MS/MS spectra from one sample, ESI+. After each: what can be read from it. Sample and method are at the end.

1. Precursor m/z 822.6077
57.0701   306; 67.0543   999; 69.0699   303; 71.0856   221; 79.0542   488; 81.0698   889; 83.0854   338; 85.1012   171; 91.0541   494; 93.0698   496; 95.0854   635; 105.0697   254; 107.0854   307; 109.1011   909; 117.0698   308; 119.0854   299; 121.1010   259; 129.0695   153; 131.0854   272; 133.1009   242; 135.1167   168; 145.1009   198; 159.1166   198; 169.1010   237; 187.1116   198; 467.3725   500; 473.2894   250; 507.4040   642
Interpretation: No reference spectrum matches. No formula scored well. Low-mass fragments fit 169.1010 C13H13+, 159.1166 C12H15+, 145.1009 C11H13+, 135.1167 C10H15+, 133.1009 C10H13+, 131.0854 C10H11+, 129.0695 C10H9+, 119.0854 C9H11+, 117.0698 C9H9+, 109.1011 C8H13+, 107.0854 C8H11+, 105.0697 C8H9+, 95.0854 C7H11+, 93.0698 C7H9+, 91.0541 C7H7+, 85.1012 C6H13+, 83.0854 C6H11+, 81.0698 C6H9+, 79.0542 C6H7+, 71.0856 C5H11+, 69.0699 C5H9+, 67.0543 C5H7+, 57.0701 C4H9+. Commonly read as 91.0541 (benzyl or tropylium), though other structures fit. CE 27.5.

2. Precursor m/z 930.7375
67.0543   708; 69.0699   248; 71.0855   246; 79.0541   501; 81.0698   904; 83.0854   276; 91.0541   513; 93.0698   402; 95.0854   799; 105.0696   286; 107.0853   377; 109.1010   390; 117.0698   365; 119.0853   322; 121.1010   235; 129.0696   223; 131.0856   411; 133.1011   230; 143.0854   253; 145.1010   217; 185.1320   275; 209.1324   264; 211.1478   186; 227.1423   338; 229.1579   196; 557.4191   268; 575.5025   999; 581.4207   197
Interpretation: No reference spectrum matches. No formula scored well. Low-mass fragments fit 145.1010 C11H13+, 143.0854 C11H11+, 133.1011 C10H13+, 131.0856 C10H11+, 129.0696 C10H9+, 119.0853 C9H11+, 117.0698 C9H9+, 109.1010 C8H13+, 107.0853 C8H11+, 105.0696 C8H9+, 95.0854 C7H11+, 93.0698 C7H9+, 91.0541 C7H7+, 83.0854 C6H11+, 81.0698 C6H9+, 79.0541 C6H7+, 71.0855 C5H11+, 69.0699 C5H9+, 67.0543 C5H7+. Commonly read as 91.0541 (benzyl or tropylium), though other structures fit. CE 27.5.

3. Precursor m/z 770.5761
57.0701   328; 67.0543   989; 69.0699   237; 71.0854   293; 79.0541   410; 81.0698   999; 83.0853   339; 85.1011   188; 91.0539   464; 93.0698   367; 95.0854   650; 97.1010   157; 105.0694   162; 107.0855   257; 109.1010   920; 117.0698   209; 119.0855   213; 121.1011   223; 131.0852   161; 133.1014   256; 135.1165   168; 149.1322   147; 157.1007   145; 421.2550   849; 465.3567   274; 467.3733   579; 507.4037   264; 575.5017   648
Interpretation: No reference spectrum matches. No formula scored well. Low-mass fragments fit 157.1007 C12H13+, 149.1322 C11H17+, 135.1165 C10H15+, 133.1014 C10H13+, 131.0852 C10H11+, 119.0855 C9H11+, 117.0698 C9H9+, 109.1010 C8H13+, 107.0855 C8H11+, 105.0694 C8H9+, 97.1010 C7H13+, 95.0854 C7H11+, 93.0698 C7H9+, 91.0539 C7H7+, 85.1011 C6H13+, 83.0853 C6H11+, 81.0698 C6H9+, 79.0541 C6H7+, 71.0854 C5H11+, 69.0699 C5H9+, 67.0543 C5H7+, 57.0701 C4H9+. Commonly read as 91.0539 (benzyl or tropylium), though other structures fit. CE 27.5.

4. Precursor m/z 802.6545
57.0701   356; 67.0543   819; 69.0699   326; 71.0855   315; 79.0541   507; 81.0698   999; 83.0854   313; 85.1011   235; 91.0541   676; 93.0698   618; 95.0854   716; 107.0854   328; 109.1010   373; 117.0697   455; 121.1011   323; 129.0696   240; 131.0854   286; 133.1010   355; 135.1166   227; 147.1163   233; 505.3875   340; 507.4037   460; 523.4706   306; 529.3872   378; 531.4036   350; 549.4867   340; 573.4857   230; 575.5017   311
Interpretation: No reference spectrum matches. No formula scored well. Low-mass fragments fit 147.1163 C11H15+, 135.1166 C10H15+, 133.1010 C10H13+, 131.0854 C10H11+, 129.0696 C10H9+, 117.0697 C9H9+, 109.1010 C8H13+, 107.0854 C8H11+, 95.0854 C7H11+, 93.0698 C7H9+, 91.0541 C7H7+, 85.1011 C6H13+, 83.0854 C6H11+, 81.0698 C6H9+, 79.0541 C6H7+, 71.0855 C5H11+, 69.0699 C5H9+, 67.0543 C5H7+, 57.0701 C4H9+. Commonly read as 91.0541 (benzyl or tropylium), though other structures fit. CE 27.5.

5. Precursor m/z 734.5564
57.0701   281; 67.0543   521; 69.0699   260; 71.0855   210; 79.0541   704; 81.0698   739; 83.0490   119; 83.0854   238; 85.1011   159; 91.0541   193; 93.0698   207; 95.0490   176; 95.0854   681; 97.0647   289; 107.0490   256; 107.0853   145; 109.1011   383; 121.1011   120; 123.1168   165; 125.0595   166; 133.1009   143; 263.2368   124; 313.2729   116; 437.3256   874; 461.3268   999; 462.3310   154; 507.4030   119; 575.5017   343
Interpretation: Ion formula probably C43H76NO8+. CE 27.5.
Peak formulas, by exact mass: 57.0701 C4H9+ | 67.0543 C5H7+ | 69.0699 C5H9+ | 71.0855 C5H11+ | 79.0541 C6H7+ | 81.0698 C6H9+ | 83.0490 C5H7O+ | 83.0854 C6H11+ | 85.1011 C6H13+ | 91.0541 C7H7+ | 93.0698 C7H9+ | 95.0490 C6H7O+ | 95.0854 C7H11+ | 97.0647 C6H9O+ | 107.0490 C7H7O+ | 107.0853 C8H11+ | 109.1011 C8H13+ | 125.0595 C7H9O2+ | 133.1009 C10H13+ | 263.2368 C18H31O+ | 313.2729 C19H37O3+ | 437.3256 C26H45O5+ | 461.3268 C28H45O5+ | 507.4030 C31H55O5+ | 575.5017 C37H67O4+

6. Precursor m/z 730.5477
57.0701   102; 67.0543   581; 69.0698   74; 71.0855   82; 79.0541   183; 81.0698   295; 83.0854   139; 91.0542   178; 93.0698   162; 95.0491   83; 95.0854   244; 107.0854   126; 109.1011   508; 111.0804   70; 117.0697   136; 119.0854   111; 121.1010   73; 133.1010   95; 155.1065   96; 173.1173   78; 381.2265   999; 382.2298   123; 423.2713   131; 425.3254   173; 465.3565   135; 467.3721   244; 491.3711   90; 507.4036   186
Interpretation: Ion formula probably C40H76NO10+. CE 27.5.
Peak formulas, by exact mass: 57.0701 C4H9+ | 67.0543 C5H7+ | 69.0698 C5H9+ | 71.0855 C5H11+ | 79.0541 C6H7+ | 81.0698 C6H9+ | 83.0854 C6H11+ | 91.0542 C7H7+ | 93.0698 C7H9+ | 95.0491 C6H7O+ | 95.0854 C7H11+ | 107.0854 C8H11+ | 109.1011 C8H13+ | 111.0804 C7H11O+ | 117.0697 C9H9+ | 119.0854 C9H11+ | 133.1010 C10H13+ | 155.1065 C9H15O2+ | 173.1173 C9H17O3+ | 381.2265 C21H33O6+ | 425.3254 C25H45O5+ | 465.3565 C28H49O5+ | 467.3721 C28H51O5+ | 507.4036 C31H55O5+

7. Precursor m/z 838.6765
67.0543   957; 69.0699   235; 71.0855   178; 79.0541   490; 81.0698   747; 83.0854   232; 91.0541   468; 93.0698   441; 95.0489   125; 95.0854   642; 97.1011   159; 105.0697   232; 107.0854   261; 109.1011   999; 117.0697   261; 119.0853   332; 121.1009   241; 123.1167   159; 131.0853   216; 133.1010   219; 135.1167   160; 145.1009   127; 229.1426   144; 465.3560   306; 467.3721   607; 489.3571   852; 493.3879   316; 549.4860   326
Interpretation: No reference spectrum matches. No formula scored well. Low-mass fragments fit 145.1009 C11H13+, 135.1167 C10H15+, 133.1010 C10H13+, 131.0853 C10H11+, 119.0853 C9H11+, 117.0697 C9H9+, 109.1011 C8H13+, 107.0854 C8H11+, 105.0697 C8H9+, 97.1011 C7H13+, 95.0854 C7H11+, 95.0489 C6H7O+, 93.0698 C7H9+, 91.0541 C7H7+, 83.0854 C6H11+, 81.0698 C6H9+, 79.0541 C6H7+, 71.0855 C5H11+, 69.0699 C5H9+, 67.0543 C5H7+. Commonly read as 91.0541 (benzyl or tropylium), though other structures fit. CE 27.5.

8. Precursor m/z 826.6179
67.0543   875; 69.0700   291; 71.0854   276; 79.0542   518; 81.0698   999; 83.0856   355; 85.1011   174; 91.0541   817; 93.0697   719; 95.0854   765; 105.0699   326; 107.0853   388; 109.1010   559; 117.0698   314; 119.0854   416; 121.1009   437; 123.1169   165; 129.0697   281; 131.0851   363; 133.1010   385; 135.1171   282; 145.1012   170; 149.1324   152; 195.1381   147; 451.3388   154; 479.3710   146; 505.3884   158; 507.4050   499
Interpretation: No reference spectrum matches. No formula scored well. Low-mass fragments fit 149.1324 C11H17+, 145.1012 C11H13+, 135.1171 C10H15+, 133.1010 C10H13+, 131.0851 C10H11+, 129.0697 C10H9+, 119.0854 C9H11+, 117.0698 C9H9+, 109.1010 C8H13+, 107.0853 C8H11+, 105.0699 C8H9+, 95.0854 C7H11+, 93.0697 C7H9+, 91.0541 C7H7+, 85.1011 C6H13+, 83.0856 C6H11+, 81.0698 C6H9+, 79.0542 C6H7+, 71.0854 C5H11+, 69.0700 C5H9+, 67.0543 C5H7+. Commonly read as 91.0541 (benzyl or tropylium), though other structures fit. CE 27.5.

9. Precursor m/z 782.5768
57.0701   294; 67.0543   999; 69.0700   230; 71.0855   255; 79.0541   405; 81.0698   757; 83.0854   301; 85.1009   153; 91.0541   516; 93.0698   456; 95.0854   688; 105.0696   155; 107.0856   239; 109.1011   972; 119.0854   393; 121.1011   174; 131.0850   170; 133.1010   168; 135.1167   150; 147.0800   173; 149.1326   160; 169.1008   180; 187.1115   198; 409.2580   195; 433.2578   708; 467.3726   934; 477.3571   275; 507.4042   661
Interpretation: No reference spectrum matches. No formula scored well. Low-mass fragments fit 169.1008 C13H13+, 149.1326 C11H17+, 135.1167 C10H15+, 133.1010 C10H13+, 131.0850 C10H11+, 119.0854 C9H11+, 109.1011 C8H13+, 107.0856 C8H11+, 105.0696 C8H9+, 95.0854 C7H11+, 93.0698 C7H9+, 91.0541 C7H7+, 85.1009 C6H13+, 83.0854 C6H11+, 81.0698 C6H9+, 79.0541 C6H7+, 71.0855 C5H11+, 69.0700 C5H9+, 67.0543 C5H7+, 57.0701 C4H9+. Commonly read as 91.0541 (benzyl or tropylium), though other structures fit. CE 27.5.

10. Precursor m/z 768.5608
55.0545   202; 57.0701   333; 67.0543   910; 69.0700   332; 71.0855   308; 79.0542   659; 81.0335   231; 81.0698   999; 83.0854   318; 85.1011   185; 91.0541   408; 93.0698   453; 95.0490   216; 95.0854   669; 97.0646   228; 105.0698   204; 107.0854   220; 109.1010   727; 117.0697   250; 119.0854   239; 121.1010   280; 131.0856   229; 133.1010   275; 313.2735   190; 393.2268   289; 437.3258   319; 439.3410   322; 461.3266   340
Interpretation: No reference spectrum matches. No formula scored well. Low-mass fragments fit 133.1010 C10H13+, 131.0856 C10H11+, 119.0854 C9H11+, 117.0697 C9H9+, 109.1010 C8H13+, 107.0854 C8H11+, 105.0698 C8H9+, 97.0646 C6H9O+, 95.0854 C7H11+, 95.0490 C6H7O+, 93.0698 C7H9+, 91.0541 C7H7+, 85.1011 C6H13+, 83.0854 C6H11+, 81.0698 C6H9+, 81.0335 C5H5O+, 79.0542 C6H7+, 71.0855 C5H11+, 69.0700 C5H9+, 67.0543 C5H7+, 57.0701 C4H9+, 55.0545 C4H7+. Commonly read as 91.0541 (benzyl or tropylium), though other structures fit. CE 27.5.

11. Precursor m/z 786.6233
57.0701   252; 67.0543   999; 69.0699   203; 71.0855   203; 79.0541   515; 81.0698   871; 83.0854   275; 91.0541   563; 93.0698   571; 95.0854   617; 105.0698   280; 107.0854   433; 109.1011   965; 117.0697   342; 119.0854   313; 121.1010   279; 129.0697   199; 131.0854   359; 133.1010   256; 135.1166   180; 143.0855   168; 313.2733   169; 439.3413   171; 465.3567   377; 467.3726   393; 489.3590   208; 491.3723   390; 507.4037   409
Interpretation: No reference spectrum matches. No formula scored well. Low-mass fragments fit 143.0855 C11H11+, 135.1166 C10H15+, 133.1010 C10H13+, 131.0854 C10H11+, 129.0697 C10H9+, 119.0854 C9H11+, 117.0697 C9H9+, 109.1011 C8H13+, 107.0854 C8H11+, 105.0698 C8H9+, 95.0854 C7H11+, 93.0698 C7H9+, 91.0541 C7H7+, 83.0854 C6H11+, 81.0698 C6H9+, 79.0541 C6H7+, 71.0855 C5H11+, 69.0699 C5H9+, 67.0543 C5H7+, 57.0701 C4H9+. Commonly read as 91.0541 (benzyl or tropylium), though other structures fit. CE 27.5.

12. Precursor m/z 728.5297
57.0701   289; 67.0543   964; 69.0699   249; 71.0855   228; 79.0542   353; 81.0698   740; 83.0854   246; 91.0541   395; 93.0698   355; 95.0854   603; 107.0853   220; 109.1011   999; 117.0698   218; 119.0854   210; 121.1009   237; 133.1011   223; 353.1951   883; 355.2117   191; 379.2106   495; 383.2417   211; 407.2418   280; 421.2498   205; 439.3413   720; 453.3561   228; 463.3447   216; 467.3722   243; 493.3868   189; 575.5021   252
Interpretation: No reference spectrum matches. Ranked ion formulas (unconfirmed): C40H74NO10+ 0.87. If C40H74NO10+: fragments: 575.5021 C37H67O4+, 493.3868 C30H53O5+, 467.3722 C28H51O5+, 453.3561 C27H49O5+, 439.3413 C26H47O5+, 383.2417 C21H35O6+, 379.2106 C21H31O6+, 355.2117 C19H31O6+, 353.1951 C19H29O6+, 133.1011 C10H13+, 119.0854 C9H11+, 117.0698 C9H9+, 109.1011 C8H13+, 107.0853 C8H11+, 95.0854 C7H11+, 93.0698 C7H9+, 91.0541 C7H7+, 83.0854 C6H11+, 81.0698 C6H9+, 79.0542 C6H7+, 71.0855 C5H11+, 69.0699 C5H9+, 67.0543 C5H7+, 57.0701 C4H9+. CE 27.5.

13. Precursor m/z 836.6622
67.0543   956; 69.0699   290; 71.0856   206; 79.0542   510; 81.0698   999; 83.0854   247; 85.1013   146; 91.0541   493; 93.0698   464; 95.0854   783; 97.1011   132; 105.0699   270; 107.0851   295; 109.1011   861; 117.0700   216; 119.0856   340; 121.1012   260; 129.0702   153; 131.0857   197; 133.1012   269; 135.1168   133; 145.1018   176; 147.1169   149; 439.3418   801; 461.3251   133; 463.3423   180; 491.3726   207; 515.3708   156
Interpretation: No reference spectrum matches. No formula scored well. Low-mass fragments fit 147.1169 C11H15+, 135.1168 C10H15+, 133.1012 C10H13+, 131.0857 C10H11+, 129.0702 C10H9+, 119.0856 C9H11+, 117.0700 C9H9+, 109.1011 C8H13+, 107.0851 C8H11+, 105.0699 C8H9+, 97.1011 C7H13+, 95.0854 C7H11+, 93.0698 C7H9+, 91.0541 C7H7+, 85.1013 C6H13+, 83.0854 C6H11+, 81.0698 C6H9+, 79.0542 C6H7+, 71.0856 C5H11+, 69.0699 C5H9+, 67.0543 C5H7+. Commonly read as 91.0541 (benzyl or tropylium), though other structures fit. CE 27.5.

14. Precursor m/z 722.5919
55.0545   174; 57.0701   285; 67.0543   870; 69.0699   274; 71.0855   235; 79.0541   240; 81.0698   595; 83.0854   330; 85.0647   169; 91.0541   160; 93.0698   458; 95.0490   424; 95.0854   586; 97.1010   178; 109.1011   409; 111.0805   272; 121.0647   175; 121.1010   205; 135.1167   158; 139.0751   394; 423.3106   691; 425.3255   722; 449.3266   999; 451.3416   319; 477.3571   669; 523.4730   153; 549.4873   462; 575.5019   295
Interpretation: Ion formula probably C43H80NO7+. CE 27.5.
Peak formulas, by exact mass: 55.0545 C4H7+ | 57.0701 C4H9+ | 67.0543 C5H7+ | 69.0699 C5H9+ | 71.0855 C5H11+ | 79.0541 C6H7+ | 81.0698 C6H9+ | 83.0854 C6H11+ | 85.0647 C5H9O+ | 91.0541 C7H7+ | 93.0698 C7H9+ | 95.0490 C6H7O+ | 95.0854 C7H11+ | 97.1010 C7H13+ | 109.1011 C8H13+ | 111.0805 C7H11O+ | 121.0647 C8H9O+ | 135.1167 C10H15+ | 139.0751 C8H11O2+ | 423.3106 C25H43O5+ | 425.3255 C25H45O5+ | 449.3266 C27H45O5+ | 451.3416 C27H47O5+ | 477.3571 C29H49O5+ | 549.4873 C35H65O4+ | 575.5019 C37H67O4+

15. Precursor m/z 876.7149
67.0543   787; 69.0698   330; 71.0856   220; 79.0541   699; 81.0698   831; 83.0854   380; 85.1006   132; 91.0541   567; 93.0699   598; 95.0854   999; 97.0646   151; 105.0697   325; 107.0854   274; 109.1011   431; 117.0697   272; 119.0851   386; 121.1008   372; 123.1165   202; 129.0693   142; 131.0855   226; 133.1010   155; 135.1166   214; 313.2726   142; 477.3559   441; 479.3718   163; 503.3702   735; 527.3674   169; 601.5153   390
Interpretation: Ion formula probably C55H96NaO6+. CE 27.5.
